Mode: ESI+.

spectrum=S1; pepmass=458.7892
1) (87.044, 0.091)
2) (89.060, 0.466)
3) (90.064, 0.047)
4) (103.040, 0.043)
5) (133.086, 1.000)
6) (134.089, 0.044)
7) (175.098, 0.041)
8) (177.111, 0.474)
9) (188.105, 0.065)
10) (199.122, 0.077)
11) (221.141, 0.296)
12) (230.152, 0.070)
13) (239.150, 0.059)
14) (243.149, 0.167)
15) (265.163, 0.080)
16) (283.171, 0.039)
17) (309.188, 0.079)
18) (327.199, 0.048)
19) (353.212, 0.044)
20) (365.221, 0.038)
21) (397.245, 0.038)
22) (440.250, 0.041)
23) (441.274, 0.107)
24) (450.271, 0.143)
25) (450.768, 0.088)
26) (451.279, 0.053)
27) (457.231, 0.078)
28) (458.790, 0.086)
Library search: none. Formula: undetermined. Fragments with one fitting formula: 89.060 C4H9O2+, 87.044 C4H7O2+. Elutes at 3.4 min.

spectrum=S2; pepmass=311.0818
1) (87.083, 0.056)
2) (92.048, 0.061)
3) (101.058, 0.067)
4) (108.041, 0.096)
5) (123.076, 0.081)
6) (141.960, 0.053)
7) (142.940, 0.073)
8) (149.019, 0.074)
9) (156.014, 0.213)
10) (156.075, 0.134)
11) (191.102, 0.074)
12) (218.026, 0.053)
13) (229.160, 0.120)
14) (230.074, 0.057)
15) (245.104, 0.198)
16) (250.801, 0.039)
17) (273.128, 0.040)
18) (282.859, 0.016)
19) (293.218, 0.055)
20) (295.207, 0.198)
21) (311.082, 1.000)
Composition C12H15N4O4S+; not identified further. Elutes at 3.5 min.

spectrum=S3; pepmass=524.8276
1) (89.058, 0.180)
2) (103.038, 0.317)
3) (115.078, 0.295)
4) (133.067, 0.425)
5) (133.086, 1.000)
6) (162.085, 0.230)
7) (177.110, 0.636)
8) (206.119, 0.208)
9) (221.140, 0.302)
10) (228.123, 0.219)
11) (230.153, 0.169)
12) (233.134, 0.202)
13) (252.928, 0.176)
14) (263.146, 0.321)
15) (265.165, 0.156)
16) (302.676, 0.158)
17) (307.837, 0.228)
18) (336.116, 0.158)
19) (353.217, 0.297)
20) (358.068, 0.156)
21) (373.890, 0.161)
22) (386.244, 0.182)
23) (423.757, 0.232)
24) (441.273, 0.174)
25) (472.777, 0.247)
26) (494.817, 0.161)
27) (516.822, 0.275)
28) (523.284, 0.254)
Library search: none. Formula: undetermined. Precursor loses CH2O to 494.817. Fragments with one fitting formula: 103.038 C4H7O3+, 89.058 C4H9O2+. Elutes at 3.5 min.

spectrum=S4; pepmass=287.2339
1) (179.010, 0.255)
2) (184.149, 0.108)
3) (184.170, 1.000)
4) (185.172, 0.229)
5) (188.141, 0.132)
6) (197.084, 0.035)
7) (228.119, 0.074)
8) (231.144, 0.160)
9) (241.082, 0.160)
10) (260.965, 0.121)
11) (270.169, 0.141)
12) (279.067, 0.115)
Composition C15H31N2O3+; not identified further. A better scan would help confirm this. Elutes at 3.3 min.

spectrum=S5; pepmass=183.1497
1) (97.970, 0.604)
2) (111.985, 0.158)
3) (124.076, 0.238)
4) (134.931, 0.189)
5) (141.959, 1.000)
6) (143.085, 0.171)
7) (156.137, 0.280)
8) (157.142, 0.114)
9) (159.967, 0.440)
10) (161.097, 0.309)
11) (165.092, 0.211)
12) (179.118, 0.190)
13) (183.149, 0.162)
Best ion formula, uncertain: C10H19N2O+. A better scan would help confirm this. Much of the strong signal is not assigned to this ion. Elutes at 3.4 min.

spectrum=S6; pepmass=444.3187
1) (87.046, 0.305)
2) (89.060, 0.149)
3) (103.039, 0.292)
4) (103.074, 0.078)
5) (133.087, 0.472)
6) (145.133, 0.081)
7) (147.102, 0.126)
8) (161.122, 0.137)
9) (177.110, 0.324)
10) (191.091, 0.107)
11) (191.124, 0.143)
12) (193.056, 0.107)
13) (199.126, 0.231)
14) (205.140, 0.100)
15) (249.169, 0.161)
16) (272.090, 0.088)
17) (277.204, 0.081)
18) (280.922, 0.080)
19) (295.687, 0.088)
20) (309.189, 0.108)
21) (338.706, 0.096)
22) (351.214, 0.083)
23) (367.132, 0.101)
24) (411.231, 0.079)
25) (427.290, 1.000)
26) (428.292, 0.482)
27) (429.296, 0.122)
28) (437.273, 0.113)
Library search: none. Formula: undetermined. Precursor loses NH3 to 427.290. Fragments with one fitting formula: 89.060 C4H9O2+, 87.046 C4H7O2+. Elutes at 3.3 min.

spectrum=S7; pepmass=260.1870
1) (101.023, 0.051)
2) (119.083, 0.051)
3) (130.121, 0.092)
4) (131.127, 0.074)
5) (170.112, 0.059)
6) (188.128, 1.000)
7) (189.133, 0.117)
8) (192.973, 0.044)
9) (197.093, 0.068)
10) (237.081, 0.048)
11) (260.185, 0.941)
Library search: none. Candidate ion formulas, none certain: C13H26NO4+ (score 0.35, explains 46%). Elutes at 3.5 min.

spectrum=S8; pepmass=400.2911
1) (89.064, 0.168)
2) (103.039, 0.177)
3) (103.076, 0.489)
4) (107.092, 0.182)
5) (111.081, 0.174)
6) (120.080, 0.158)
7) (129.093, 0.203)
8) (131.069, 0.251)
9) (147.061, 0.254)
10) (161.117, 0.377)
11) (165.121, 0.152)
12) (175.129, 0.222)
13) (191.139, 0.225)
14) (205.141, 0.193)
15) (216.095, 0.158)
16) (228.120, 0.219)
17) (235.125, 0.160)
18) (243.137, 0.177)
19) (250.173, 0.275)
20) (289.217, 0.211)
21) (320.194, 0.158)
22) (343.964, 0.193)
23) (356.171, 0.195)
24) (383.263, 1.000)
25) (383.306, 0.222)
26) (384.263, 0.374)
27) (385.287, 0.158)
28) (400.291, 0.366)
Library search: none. Formula: undetermined. Precursor loses NH3 to 383.263. Elutes at 3.3 min.

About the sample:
Organism or sample type: Homo sapiens
MS platform: maXis
Preparation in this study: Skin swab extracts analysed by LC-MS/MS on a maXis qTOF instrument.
Run details: material: skin swab extract
Project: skin swabs
